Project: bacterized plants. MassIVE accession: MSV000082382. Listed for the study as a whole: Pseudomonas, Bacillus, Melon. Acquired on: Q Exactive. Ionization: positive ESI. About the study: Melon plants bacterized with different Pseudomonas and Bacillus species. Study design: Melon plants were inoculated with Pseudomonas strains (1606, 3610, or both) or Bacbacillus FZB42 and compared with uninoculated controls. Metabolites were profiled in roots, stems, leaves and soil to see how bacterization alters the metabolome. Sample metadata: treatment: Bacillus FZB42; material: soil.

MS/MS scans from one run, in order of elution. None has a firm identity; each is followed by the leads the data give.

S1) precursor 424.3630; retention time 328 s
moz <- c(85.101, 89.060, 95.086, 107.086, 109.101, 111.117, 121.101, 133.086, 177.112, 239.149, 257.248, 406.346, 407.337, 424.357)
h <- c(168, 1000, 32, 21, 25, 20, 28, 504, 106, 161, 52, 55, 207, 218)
annotation <- c("C6H13+", NA, NA, NA, NA, NA, NA, NA, NA, "C10H23O6+", NA, NA, "C22H47O6+ (loss of NH3)", NA)
Which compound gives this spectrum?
Likely Laureth-5, CCCCCCCCCCCCOCCOCCOCCOCCOCCO or a close isomer (C22H46O6, [M+NH4]+). Class: Organooxygen compounds. Estimated probability 0.81.
Candidates for C22H46O6 [M+NH4]+, with the chance of each: Laureth-5, CCCCCCCCCCCCOCCOCCOCCOCCOCCO (0.81); not listed (0.19)

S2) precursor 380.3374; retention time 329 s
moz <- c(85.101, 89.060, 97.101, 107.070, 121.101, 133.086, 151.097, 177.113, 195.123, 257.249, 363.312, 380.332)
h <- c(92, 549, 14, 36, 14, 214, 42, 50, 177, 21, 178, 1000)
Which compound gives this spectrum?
Losses from the precursor: NH3 to 363.312. By mass alone: 107.070 C4H11O3+, 89.060 C4H9O2+, 85.101 C6H13+. Commonly read as 89.060 (polyethylene glycol unit), though other structures fit. Formula: undetermined. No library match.

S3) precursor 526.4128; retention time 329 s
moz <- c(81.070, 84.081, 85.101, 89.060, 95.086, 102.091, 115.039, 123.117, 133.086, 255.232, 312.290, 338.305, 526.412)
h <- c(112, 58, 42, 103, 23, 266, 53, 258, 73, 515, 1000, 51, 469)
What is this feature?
Formula candidates: C30H56NO6+ 0.62. Under C30H56NO6+: main product ions: 338.305 C21H40NO2+, 312.290 C19H38NO2+, 255.232 C16H31O2+, 123.117 C9H15+, 115.039 C5H7O3+, 85.101 C6H13+, 81.070 C6H9+. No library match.

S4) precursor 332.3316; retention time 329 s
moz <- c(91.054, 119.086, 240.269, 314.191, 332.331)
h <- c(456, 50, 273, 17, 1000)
annotation <- c("C7H7+", "C9H11+", "C16H34N+ (loss of C7H8)", NA, "precursor")
Identity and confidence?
Likely Benzyl-dimethyl-tetradecylammonium, CCCCCCCCCCCCCC[N+](C)(C)Cc1ccccc1 or a close isomer (C23H42N, [M]+). Estimated probability 0.87.
Candidates for C23H42N [M]+, with the chance of each: Benzyl-dimethyl-tetradecylammonium, CCCCCCCCCCCCCC[N+](C)(C)Cc1ccccc1 (0.87); not listed (0.13)

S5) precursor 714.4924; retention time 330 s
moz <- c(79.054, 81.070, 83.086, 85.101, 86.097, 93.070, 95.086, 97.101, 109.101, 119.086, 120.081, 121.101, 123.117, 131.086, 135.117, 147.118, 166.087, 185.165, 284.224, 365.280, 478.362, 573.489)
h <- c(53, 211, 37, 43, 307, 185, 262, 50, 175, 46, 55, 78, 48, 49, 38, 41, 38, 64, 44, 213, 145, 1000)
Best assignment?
By mass alone: 121.101 C9H13+, 120.081 C8H10N+, 109.101 C8H13+, 97.101 C7H13+, 95.086 C7H11+, 93.070 C7H9+, 86.097 C5H12N+, 81.070 C6H9+, 79.054 C6H7+. Commonly read as 86.097 (leucine or isoleucine immonium), though other structures fit. Formula: undetermined. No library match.

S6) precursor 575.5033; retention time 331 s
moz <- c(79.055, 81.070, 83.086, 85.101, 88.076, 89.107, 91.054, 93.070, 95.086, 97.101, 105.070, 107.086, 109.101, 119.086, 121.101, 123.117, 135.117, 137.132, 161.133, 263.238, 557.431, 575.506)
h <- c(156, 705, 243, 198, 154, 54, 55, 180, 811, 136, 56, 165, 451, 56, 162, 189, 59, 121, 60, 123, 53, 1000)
annotation <- c("C6H7+", "C6H9+", "C6H11+", "C6H13+", NA, NA, "C7H7+", "C7H9+", "C7H11+", "C7H13+", "C8H9+", "C8H11+", "C8H13+", "C9H11+", "C9H13+", "C9H15+", "C10H15+", "C10H17+", "C12H17+", "C18H31O+", NA, "precursor")
What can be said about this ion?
Best ion formula, uncertain: C37H67O4+. This spectrum alone may not be enough to confirm it. Estimated probability 0.54.

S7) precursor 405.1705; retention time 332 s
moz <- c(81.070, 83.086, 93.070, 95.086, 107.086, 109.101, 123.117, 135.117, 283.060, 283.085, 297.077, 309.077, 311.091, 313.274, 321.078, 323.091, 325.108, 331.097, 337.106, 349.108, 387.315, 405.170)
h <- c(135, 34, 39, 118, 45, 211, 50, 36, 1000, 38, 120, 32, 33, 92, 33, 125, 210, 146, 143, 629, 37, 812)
annotation <- c("C6H9+", NA, NA, "C7H11+", "C8H11+", "C8H13+", "C9H15+", NA, "C16H11O5+", NA, "C17H13O5+", NA, NA, NA, NA, "C19H15O5+ (loss of C6H10)", "C19H17O5+ (loss of C6H8)", "C21H15O4+ (loss of C4H10O)", "C20H17O5+ (loss of C5H8)", "C21H17O5+ (loss of C4H8)", NA, "precursor")
Identity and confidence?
C25H25O5+; most likely C25H24O5 as [M+H]+. No structure assigned. Class: Isoflavonoids. Estimated probability 0.72.

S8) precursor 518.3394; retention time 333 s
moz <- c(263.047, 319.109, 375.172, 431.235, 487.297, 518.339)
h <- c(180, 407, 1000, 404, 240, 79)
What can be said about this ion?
Losses from the precursor: CH5N to 487.297. Formula candidates: C30H49NO4P+ 0.17. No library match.

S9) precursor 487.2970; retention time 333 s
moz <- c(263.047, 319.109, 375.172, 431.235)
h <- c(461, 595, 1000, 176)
annotation <- c("C13H12O4P+", "C17H20O4P+", "C21H28O4P+", "C25H36O4P+ (loss of C4H8)")
Annotation?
[M+H]+ of C29H43O4P; best candidate, uncertain: CC(C)(C)c1cc2c(c(C(C)(C)C)c1)OP(=O)(O)Oc1c(cc(C(C)(C)C)cc1C(C)(C)C)C2. Class: Organic phosphoric acids and derivatives. Estimated probability 0.54.
Candidates for C29H43O4P [M+H]+, with the chance of each: CC(C)(C)c1cc2c(c(C(C)(C)C)c1)OP(=O)(O)Oc1c(cc(C(C)(C)C)cc1C(C)(C)C)C2 (0.54); CC(C)(C)c1ccc2c(C(C)(C)C)c1Cc1c(C(C)(C)C)ccc(c1C(C)(C)C)OP(=O)(O)O2 (0.04); COP1(=O)Oc2c(cc(C(C)(C)C)cc2C(C)(C)C)-c2cc(C(C)(C)C)cc(C(C)(C)C)c2O1 (0.04); CC(C)(C)c1cc2c(c(C(C)(C)C)c1)Cc1c(cc(C(C)(C)C)cc1C(C)(C)C)OP(=O)(O)O2 (0.04); not listed (0.34)

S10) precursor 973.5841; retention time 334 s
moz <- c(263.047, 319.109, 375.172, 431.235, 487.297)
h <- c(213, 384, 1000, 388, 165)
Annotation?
Best ion formula, uncertain: C58H87O8P2+. Estimated probability 0.83.
Candidates for C29H43O4P [2M+H]+, with the chance of each: CC(C)(C)c1cc2c(c(C(C)(C)C)c1)OP(=O)(O)Oc1c(cc(C(C)(C)C)cc1C(C)(C)C)C2 (0.30); not listed (0.70)

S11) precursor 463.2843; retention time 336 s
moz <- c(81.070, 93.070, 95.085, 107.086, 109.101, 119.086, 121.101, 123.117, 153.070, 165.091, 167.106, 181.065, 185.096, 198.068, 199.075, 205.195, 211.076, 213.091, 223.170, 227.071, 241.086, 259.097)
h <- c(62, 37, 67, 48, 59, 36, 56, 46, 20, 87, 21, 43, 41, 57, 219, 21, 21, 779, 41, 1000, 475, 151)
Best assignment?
Likely siloxane background ion. This scan alone may not settle the call. Estimated probability 0.86.

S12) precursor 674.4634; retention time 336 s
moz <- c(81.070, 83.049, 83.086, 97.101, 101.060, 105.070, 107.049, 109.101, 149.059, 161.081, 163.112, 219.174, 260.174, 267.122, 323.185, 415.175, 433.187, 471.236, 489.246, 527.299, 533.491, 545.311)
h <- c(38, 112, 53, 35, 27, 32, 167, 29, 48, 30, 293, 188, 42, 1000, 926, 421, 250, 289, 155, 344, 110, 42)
annotation <- c(NA, "C5H7O+", "C6H11+", NA, NA, NA, "C7H7O+ hydroxybenzyl", NA, "C9H9O2+", NA, "C11H15O+", "C15H23O+ from *Cc1cc(C(C)(C)C)c(O)c(C(C)(C)C)c1", NA, "C14H19O5+", "C18H27O5+", NA, "C23H29O8+", NA, "C27H37O8+", NA, NA, "C31H45O8+")
What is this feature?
Likely CC(C)(C)c1cc(CCC(=O)OCC(CO)(CO)COC(=O)CCc2cc(C(C)(C)C)c(O)c(C(C)(C)C)c2)cc(C(C)(C)C)c1O (C39H60O8, [M+NH4]+). Class: Benzene and substituted derivatives. Estimated probability 0.77.
Candidates for C39H60O8 [M+NH4]+, with the chance of each: CC(C)(C)c1cc(CCC(=O)OCC(CO)(CO)COC(=O)CCc2cc(C(C)(C)C)c(O)c(C(C)(C)C)c2)cc(C(C)(C)C)c1O (0.77); not listed (0.23)

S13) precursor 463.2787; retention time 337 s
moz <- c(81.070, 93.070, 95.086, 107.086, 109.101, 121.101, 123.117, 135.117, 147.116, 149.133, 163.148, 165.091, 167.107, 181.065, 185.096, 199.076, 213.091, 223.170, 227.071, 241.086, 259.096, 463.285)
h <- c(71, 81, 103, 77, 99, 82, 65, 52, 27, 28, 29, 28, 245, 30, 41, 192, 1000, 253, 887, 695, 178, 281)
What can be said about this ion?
Likely siloxane background ion. This scan alone may not settle the call. Estimated probability 0.86.

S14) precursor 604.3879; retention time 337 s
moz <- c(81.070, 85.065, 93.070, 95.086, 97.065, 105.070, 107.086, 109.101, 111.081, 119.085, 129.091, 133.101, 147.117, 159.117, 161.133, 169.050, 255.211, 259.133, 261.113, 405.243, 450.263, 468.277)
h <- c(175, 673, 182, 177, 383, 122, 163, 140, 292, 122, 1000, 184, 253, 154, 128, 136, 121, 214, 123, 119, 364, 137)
annotation <- c("C6H9+", "C5H9O+", "C7H9+", "C7H11+", "C6H9O+", "C8H9+", "C8H11+", "C8H13+", "C7H11O+", "C9H11+", "C7H13O2+", "C10H13+", "C11H15+", "C12H15+", "C12H17+", "C8H9O4+", "C19H27+", "C16H19O3+", "C15H17O4+", NA, NA, NA)
What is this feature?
[M+NH4]+ of C34H50O8; best candidate, uncertain: Tetronomycin, C=C1OC(=O)C(C(=O)C(C)C2C(C)CCCC2C=C(CO)C2OC(C=CCC3CCC(C(C)OC)O3)CCC2C)=C1O. Estimated probability 0.64.
Candidates for C34H50O8 [M+NH4]+, with the chance of each: Tetronomycin, C=C1OC(=O)C(C(=O)C(C)C2C(C)CCCC2C=C(CO)C2OC(C=CCC3CCC(C(C)OC)O3)CCC2C)=C1O (0.64); not listed (0.36)

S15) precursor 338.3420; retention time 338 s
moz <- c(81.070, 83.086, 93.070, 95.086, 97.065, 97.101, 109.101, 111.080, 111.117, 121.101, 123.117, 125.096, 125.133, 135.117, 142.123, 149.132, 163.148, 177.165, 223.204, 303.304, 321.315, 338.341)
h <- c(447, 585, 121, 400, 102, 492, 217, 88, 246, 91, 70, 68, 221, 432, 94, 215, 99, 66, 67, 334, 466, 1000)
annotation <- c("C6H9+", "C6H11+", "C7H9+", "C7H11+", "C6H9O+", "C7H13+", "C8H13+", "C7H11O+", "C8H15+", "C9H13+", "C9H15+", "C8H13O+", "C9H17+", "C10H15+", "C8H16NO+", "C11H17+", "C12H19+", "C13H21+", "C15H27O+", "C22H39+ (loss of H2O + NH3)", "C22H41O+ (loss of NH3)", "precursor")
Which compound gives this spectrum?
C22H44NO+; most likely C22H43NO as [M+H]+. No structure assigned. Class: Fatty Acyls. Estimated probability 0.95.

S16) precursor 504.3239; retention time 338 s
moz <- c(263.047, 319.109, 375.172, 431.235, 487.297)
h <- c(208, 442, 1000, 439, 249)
annotation <- c("C13H12O4P+", "C17H20O4P+", "C21H28O4P+", "C25H36O4P+ (loss of C4H11N)", "C29H44O4P+ (loss of NH3)")
What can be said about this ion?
[M+NH4]+ of C29H43O4P; best candidate, uncertain: CC(C)(C)c1cc2c(c(C(C)(C)C)c1)OP(=O)(O)Oc1c(cc(C(C)(C)C)cc1C(C)(C)C)C2. Estimated probability 0.63.
Candidates for C29H43O4P [M+NH4]+, with the chance of each: CC(C)(C)c1cc2c(c(C(C)(C)C)c1)OP(=O)(O)Oc1c(cc(C(C)(C)C)cc1C(C)(C)C)C2 (0.63); not listed (0.37)

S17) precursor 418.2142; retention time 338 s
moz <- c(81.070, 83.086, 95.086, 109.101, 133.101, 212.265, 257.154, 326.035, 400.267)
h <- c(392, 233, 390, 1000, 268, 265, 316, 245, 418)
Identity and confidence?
By mass alone: 109.101 C8H13+, 95.086 C7H11+, 83.086 C6H11+, 81.070 C6H9+. Formula: undetermined. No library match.

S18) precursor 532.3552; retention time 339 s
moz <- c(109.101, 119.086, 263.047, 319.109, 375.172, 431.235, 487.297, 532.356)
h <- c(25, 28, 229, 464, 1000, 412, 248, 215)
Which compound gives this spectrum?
Losses from the precursor: C2H7N to 487.297. Formula candidates: C31H51NO4P+ 0.18. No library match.

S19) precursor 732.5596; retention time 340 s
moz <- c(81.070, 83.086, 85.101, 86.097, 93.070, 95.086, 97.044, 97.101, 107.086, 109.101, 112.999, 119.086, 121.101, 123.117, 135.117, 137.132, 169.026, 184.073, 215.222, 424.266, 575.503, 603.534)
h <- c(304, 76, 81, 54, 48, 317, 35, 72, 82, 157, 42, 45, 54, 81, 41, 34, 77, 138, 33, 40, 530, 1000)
annotation <- c("C6H9+", "C6H11+", "C6H13+", NA, "C7H9+", "C7H11+", NA, "C7H13+", "C8H11+", "C8H13+", "CH6O4P+", "C9H11+", "C9H13+", "C9H15+", "C10H15+", NA, "C4H10O5P+", "C5H15NO4P+", NA, NA, "C37H67O4+", "C39H71O4+")
Identity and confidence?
C40H79NO8P+; most likely C40H75O8P as [M+NH4]+. No structure assigned. Estimated probability 0.96.
Candidates for C40H75O8P [M+NH4]+, with the chance of each: CCCCCC=CCC=CCCCCCCCC(=O)OC(COC(=O)CCCCCCCCCCCCCCC)COP(=O)(O)OCCC (0.30); CCCCCC=CCC=CCCCCCCCCCC(=O)OC(COC(=O)CCCCCCCCCCCCCCC)COP(=O)(O)OC (0.15); CCCCCCCCC=CCCCCCCCC(=O)OCC(COP(=O)(O)OC)OC(=O)CCCCCCCC=CCCCCCCCC (0.12); not listed (0.43)

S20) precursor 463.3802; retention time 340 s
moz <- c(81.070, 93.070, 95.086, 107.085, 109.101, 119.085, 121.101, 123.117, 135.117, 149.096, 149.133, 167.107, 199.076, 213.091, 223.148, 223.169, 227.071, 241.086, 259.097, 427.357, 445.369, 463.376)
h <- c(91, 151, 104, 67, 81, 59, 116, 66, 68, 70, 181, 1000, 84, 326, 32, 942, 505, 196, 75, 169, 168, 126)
annotation <- c("C6H9+", "C7H9+", "C7H11+", "C8H11+", "C8H13+", "C9H11+", "C9H13+", "C9H15+", "C10H15+", "C10H13O+", "C11H17+", "C10H15O2+", NA, NA, NA, "C14H23O2+", NA, NA, NA, "C29H47O2+ (loss of 2 H2O)", "C29H49O3+ (loss of H2O)", "precursor")
Which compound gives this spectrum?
C29H51O4+; most likely C29H50O4 as [M+H]+. No structure assigned. Estimated probability 0.84.

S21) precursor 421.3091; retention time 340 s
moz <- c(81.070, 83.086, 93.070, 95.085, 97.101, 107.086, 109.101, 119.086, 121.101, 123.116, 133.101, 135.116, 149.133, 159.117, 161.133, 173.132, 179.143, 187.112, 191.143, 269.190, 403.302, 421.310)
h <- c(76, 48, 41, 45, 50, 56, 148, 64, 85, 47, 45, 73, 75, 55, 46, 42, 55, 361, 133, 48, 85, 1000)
annotation <- c("C6H9+", "C6H11+", "C7H9+", "C7H11+", "C7H13+", "C8H11+", "C8H13+", "C9H11+", "C9H13+", "C9H15+", "C10H13+", "C10H15+", "C11H17+", "C12H15+", "C12H17+", "C13H17+", "C12H19O+", "C13H15O+", "C13H19O+", "C19H25O+", "C29H39O+ (loss of H2O)", "precursor")
What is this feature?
The ion is C29H41O2+. This scan alone may not settle the call. Estimated probability 0.97.

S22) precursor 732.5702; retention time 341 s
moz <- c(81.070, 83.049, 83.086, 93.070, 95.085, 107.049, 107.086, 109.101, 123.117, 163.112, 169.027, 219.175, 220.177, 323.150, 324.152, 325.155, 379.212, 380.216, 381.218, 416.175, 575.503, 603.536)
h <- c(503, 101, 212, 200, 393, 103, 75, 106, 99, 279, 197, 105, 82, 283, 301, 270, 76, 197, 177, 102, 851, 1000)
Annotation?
By mass alone: 123.117 C9H15+, 109.101 C8H13+, 107.086 C8H11+, 95.085 C7H11+, 93.070 C7H9+, 83.086 C6H11+, 81.070 C6H9+. Formula: undetermined. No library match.
